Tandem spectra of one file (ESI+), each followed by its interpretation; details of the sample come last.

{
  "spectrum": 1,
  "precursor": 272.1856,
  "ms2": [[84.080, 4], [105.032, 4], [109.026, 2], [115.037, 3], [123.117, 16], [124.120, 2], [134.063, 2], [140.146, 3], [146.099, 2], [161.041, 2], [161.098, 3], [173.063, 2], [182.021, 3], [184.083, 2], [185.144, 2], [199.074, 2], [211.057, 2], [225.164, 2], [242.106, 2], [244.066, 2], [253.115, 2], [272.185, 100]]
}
Tentative composition C14H26NO4+. Retention 2.1 min.

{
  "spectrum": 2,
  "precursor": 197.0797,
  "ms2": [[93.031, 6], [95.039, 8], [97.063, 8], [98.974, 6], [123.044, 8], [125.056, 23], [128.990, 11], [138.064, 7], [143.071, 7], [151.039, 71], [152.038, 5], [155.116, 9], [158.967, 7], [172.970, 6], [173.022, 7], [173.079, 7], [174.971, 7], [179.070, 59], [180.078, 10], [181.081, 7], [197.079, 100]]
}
Neutral losses: H2O to 179.070. C10H13O4+; most likely C10H12O4 as [M+H]+. No structure assigned. This scan alone may not settle the call. Retention 2.0 min.

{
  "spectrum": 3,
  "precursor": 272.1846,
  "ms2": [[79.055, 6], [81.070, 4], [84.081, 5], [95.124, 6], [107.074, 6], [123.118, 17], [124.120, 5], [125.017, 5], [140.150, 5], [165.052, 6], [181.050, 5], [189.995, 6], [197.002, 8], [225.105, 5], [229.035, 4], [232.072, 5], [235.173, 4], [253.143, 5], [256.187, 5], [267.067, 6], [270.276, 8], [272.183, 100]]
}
By mass alone: 123.118 C9H15+, 84.081 C5H10N+, 79.055 C6H7+. Possible markers: 84.081 (lysine or pipecolate immonium). Retention 2.1 min.

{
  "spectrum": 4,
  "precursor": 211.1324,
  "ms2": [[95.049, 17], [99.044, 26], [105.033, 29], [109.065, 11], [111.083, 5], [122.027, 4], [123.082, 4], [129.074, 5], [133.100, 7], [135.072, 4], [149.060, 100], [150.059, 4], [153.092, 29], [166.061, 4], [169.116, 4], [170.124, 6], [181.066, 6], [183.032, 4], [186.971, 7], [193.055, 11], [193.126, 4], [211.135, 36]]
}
C12H19O3+; most likely C12H18O3 as [M+H]+. No structure assigned. This scan alone may not settle the call. Retention 2.1 min.

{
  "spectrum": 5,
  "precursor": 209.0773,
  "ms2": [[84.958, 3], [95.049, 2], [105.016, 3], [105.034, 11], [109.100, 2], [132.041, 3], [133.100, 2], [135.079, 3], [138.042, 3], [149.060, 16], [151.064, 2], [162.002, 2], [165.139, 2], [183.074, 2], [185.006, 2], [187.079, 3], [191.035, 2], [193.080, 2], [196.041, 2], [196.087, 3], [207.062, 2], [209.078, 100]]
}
Tentative composition C9H14NaO4+. This scan alone may not settle the call. Retention 2.0 min.

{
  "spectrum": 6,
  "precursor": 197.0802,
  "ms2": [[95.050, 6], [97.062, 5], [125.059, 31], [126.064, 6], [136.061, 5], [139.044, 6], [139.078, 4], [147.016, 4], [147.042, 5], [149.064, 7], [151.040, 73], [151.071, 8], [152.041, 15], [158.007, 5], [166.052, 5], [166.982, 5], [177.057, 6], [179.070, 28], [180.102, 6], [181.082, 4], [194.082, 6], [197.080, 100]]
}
Neutral losses: H2O to 179.070. Composition C10H13O4+; not identified further. This scan alone may not settle the call. Retention 2.0 min.

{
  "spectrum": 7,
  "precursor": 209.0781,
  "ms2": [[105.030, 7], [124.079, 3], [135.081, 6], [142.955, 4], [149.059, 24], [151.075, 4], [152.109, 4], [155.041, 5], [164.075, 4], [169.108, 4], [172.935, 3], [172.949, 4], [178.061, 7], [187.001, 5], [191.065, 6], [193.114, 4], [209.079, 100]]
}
Tentative composition C9H14NaO4+. Retention 2.0 min.

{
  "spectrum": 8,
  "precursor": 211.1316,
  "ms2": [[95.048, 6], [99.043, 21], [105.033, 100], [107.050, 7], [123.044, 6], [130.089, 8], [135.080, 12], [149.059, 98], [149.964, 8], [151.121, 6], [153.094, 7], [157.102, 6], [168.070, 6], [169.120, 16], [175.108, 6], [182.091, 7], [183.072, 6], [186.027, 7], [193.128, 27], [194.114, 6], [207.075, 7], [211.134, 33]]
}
Neutral losses: C2H2O to 169.120. Composition C12H19O3+; not identified further. This scan alone may not settle the call. Retention 2.1 min.
Candidates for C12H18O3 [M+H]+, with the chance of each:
- 3-[(E)-oct-1-enyl]oxolane-2,5-dione, CCCCCCC=CC1CC(=O)OC1=O 0.12
- 3-octylideneoxolane-2,5-dione, CCCCCCCC=C1CC(=O)OC1=O 0.03
- Patulolide B, CC1CCCCCCC(=O)C=CC(=O)O1 0.03
- something else 0.82

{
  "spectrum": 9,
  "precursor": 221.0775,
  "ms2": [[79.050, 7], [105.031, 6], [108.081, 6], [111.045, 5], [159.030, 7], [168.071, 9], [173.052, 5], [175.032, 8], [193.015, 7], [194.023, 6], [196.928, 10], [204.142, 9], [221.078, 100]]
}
Tentative composition C10H14NaO4+. This scan alone may not settle the call. Retention 2.0 min.

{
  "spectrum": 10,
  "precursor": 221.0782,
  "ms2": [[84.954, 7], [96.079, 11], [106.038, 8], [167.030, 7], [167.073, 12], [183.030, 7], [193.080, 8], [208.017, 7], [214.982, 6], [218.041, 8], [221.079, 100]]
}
Tentative composition C10H14NaO4+. This scan alone may not settle the call. Retention 1.9 min.

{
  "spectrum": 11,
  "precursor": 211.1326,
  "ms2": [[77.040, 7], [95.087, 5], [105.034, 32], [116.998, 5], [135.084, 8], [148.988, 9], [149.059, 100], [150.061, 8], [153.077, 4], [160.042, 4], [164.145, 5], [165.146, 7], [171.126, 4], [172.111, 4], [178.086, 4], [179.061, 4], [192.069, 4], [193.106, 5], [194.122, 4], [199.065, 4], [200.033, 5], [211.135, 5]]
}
C12H19O3+; most likely C12H18O3 as [M+H]+. No structure assigned. This scan alone may not settle the call. Retention 2.1 min.
Candidates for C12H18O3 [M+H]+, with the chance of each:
- CC(=O)C=CC1C2(C)CC(O)CC1(C)O2 0.10
- something else 0.90

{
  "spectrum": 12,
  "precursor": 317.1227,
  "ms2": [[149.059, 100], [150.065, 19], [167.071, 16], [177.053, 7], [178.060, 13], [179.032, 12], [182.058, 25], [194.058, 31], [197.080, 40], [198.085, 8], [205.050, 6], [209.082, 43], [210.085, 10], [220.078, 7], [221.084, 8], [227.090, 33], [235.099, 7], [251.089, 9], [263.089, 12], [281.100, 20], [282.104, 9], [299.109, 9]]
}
C14H21O8+; most likely C14H20O8 as [M+H]+. No structure assigned. This scan alone may not settle the call. Retention 2.1 min.

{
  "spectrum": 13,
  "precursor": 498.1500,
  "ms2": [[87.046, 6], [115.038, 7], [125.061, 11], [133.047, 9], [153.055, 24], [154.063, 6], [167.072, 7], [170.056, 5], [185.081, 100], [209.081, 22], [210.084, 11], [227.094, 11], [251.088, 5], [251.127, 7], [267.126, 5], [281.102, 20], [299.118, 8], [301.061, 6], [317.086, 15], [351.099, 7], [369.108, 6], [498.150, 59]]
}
By mass alone: 153.055 C8H9O3+, 115.038 C5H7O3+. Candidate ion formulas, none certain: C24H24N3O9+ (88% of fragment height). Retention 2.1 min.

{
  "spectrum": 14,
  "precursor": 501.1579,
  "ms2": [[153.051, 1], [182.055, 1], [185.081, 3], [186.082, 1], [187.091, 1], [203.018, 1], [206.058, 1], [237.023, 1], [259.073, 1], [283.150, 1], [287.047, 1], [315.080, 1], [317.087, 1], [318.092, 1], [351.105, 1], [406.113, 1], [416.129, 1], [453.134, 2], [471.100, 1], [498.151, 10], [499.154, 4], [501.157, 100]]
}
Tentative composition C20H30NaO13+. Retention 2.1 min.

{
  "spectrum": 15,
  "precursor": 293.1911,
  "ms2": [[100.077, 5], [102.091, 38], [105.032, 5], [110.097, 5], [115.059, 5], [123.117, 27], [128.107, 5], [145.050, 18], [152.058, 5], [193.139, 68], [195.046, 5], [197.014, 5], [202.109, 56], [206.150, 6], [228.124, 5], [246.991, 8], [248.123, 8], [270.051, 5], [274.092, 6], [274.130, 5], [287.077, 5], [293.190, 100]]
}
By mass alone: 123.117 C9H15+. Retention 2.1 min.

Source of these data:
Sample origin: Homo sapiens
Instrument: maXis
Study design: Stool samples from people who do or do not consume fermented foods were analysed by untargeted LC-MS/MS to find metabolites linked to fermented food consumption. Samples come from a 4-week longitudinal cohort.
Run details: material: feces
Dataset: Danone fermentation study
